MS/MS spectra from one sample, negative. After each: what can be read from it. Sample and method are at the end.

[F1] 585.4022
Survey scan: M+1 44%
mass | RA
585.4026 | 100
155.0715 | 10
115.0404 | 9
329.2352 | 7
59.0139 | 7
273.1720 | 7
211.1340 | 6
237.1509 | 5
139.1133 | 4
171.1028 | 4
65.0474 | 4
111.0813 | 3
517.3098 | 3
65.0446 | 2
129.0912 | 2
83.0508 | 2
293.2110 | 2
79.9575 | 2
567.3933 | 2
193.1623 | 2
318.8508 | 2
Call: Candidate ion formulas, none certain: C33H53N4O5- (71% of fragment height). RT = 12.4 min Energy setting: 30.

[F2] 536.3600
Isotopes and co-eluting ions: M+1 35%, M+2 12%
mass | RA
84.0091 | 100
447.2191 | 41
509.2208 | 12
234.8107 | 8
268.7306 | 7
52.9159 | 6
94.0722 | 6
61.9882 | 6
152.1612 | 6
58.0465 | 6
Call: [M+HCOO]- of C29H49NO5; a weak lead is Val-UDCA, CC(C)C(NC(=O)CCC(C)C1CCC2C3C(O)CC4CC(O)CCC4(C)C3CCC12C)C(=O)O or something close to it. Another ion of the same compound would help confirm this. RT = 12.4 min Energy setting: 30.
Assigned peaks: 84.0091 = C3H2NO2-

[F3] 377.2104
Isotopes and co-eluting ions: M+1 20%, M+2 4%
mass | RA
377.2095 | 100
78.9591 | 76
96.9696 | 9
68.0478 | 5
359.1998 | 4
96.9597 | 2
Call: C18H34O6P-; most likely C18H35O6P as [M-H]-. No structure assigned. A better scan would help confirm this. RT = 12.4 min Energy setting: 30.
Assigned peaks: 377.2095 = C18H34O6P- (precursor); 359.1998 = C18H32O5P-; 96.9696 = H2O4P-; 78.9591 = O3P-
Chance of each structure for C18H35O6P [M-H]-: phosphono (Z,12R)-12-hydroxyoctadec-9-enoate, CCCCCCC(O)CC=CCCCCCCCC(=O)OP(=O)(O)O: 12%; 12-phosphonooxy-(9E)-octadecenoate, CCCCCCC(CC=CCCCCCCCC(=O)O)OP(=O)(O)O: 7%; phosphono (Z)-octadec-9-eneperoxoate, CCCCCCCCC=CCCCCCCCC(=O)OOP(=O)(O)O: 4%; O=C(O)CCCCCCCC=CCCCCCCCCOP(=O)(O)O (in silico): 3%; none of these: 74%

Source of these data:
MS platform: Thermo Scientific Q Exactive Plus
MassIVE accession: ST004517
